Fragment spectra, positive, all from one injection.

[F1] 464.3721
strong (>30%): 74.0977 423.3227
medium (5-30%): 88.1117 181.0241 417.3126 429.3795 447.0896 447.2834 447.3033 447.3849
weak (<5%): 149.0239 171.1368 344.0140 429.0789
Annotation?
Ion formula probably C28H50NO4+. A better scan would help confirm this. Elutes at 3.8 min.

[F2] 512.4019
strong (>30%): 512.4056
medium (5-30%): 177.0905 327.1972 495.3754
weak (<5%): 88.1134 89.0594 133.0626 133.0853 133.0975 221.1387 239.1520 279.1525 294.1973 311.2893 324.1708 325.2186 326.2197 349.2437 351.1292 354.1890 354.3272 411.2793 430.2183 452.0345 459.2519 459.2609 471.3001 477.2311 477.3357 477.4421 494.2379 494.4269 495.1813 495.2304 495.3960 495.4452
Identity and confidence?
Precursor loses NH3 to 495.3754. Fragments with one fitting formula: 89.0594 C4H9O2+. Elutes at 3.8 min.

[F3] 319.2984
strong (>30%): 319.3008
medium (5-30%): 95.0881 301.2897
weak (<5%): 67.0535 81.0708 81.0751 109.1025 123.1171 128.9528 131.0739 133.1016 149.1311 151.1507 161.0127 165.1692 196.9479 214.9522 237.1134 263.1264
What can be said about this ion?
Ion formula probably C22H39O+. Elutes at 3.8 min.

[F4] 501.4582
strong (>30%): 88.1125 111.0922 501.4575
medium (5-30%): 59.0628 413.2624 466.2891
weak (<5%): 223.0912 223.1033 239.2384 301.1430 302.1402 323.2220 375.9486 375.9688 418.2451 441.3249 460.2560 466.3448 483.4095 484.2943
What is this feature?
Fragments with one fitting formula: 111.0922 C6H11N2+, 88.1125 C5H14N+. Elutes at 3.9 min.

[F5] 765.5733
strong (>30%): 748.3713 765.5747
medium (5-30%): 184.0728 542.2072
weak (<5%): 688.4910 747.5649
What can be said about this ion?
Ion formula probably C40H82N2O9P+. Elutes at 4.2 min.

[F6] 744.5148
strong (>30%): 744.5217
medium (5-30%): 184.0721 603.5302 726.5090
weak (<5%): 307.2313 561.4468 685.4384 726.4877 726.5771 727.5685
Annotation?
Ion formula probably C40H75NO9P+. Likely class: Glycerophospholipids. Elutes at 4.4 min.
Peak formulas, by exact mass: 184.0721 C5H15NO4P+; 561.4468 C35H61O5+; 603.5302 C39H71O4+; 685.4384 C37H66O9P+ (C3H9N lost); 726.5090 C40H73NO8P+ (H2O lost); 744.5217 C40H75NO9P+ (precursor)

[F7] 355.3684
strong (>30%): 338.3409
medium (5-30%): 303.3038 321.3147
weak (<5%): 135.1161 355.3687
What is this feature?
Ion formula probably C22H47N2O+. Elutes at 4.4 min.
Peak formulas, by exact mass: 338.3409 C22H44NO+ (NH3 lost); 355.3687 C22H47N2O+ (precursor)

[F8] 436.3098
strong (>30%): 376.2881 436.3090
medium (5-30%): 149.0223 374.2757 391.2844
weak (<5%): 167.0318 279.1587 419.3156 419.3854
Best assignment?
Precursor loses C2H4O2 to 376.2881. Candidate ion formulas, none certain: C22H46NO5S+ (score 0.09, explains 61%). Elutes at 4.5 min.

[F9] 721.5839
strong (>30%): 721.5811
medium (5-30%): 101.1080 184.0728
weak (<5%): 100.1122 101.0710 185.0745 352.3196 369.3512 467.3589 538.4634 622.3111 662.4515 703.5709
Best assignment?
Precursor loses H2O to 703.5709. Fragments with one fitting formula: 101.1080 C5H13N2+, 101.0710 C4H9N2O+, 100.1122 C6H14N+. Elutes at 4.8 min.

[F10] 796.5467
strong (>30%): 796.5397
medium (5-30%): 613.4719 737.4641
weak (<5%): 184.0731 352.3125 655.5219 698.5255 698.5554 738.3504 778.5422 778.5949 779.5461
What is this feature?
Ion formula probably C42H80NNaO9P+. Likely class: Glycerophospholipids. Elutes at 4.9 min.

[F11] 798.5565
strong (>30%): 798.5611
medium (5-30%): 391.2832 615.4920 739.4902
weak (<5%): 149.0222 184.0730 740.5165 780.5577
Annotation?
Probably PC 34:1;O, C42H82NO9P, as [M+Na]+. Elutes at 5.2 min.
Peak formulas, by exact mass: 149.0222 C8H5O3+; 739.4902 C39H73NaO9P+ (C3H9N lost); 798.5611 C42H82NNaO9P+ (precursor)

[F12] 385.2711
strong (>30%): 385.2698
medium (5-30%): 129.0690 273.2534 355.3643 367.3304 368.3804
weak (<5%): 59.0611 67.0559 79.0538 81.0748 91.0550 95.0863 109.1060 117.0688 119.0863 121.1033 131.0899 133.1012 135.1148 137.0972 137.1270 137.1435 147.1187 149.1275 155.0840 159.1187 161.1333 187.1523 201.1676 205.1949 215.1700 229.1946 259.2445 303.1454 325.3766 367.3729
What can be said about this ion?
Ion formula probably C23H38NaO3+. The call may need more than this one scan. Elutes at 5.2 min.

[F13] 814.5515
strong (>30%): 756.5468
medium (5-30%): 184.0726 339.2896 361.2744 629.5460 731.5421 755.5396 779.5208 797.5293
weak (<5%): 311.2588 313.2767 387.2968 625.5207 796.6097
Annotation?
Composition C44H81NO10P+; not identified further. A better scan would help confirm this. Elutes at 5.5 min.

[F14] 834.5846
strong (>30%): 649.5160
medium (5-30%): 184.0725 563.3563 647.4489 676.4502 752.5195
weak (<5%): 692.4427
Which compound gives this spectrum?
Ion formula probably C44H85NO11P+. This ion alone may not settle the call. Elutes at 5.7 min.
Peak formulas, by exact mass: 184.0725 C5H15NO4P+; 563.3563 C25H56O11P+; 647.4489 C31H68O11P+; 676.4502 C35H67NO9P+; 752.5195 C42H75NO8P+ (C2H10O3 lost)

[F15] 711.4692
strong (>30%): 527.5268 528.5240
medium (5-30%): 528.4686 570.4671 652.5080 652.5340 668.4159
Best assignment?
Ion formula probably C38H73KO7P+. This ion alone may not settle the call. Elutes at 5.8 min.
Peak formulas, by exact mass: 528.5240 C37H68O+•

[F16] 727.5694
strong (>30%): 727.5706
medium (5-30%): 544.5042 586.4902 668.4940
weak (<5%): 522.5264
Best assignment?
Precursor loses C3H9N to 668.4940. Candidate ion formulas, none certain: C39H81N2NaO6P+ (score 0.13, explains 100%). Elutes at 6.1 min.

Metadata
Sample origin: Homo sapiens
Time: 24 h
Method: positive mode QTOF lipidomics
Treatment: oleic acid 200 uM
Genotype: GCKR P446L overexpression
Strain: HuH-7 Lok
Medium: delipidated serum DMEM
Material: cultured hepatoma cells
Study: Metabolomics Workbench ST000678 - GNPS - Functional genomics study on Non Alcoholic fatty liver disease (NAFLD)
Keywords: Metabolomics Workbench, ST000678, MS analysis
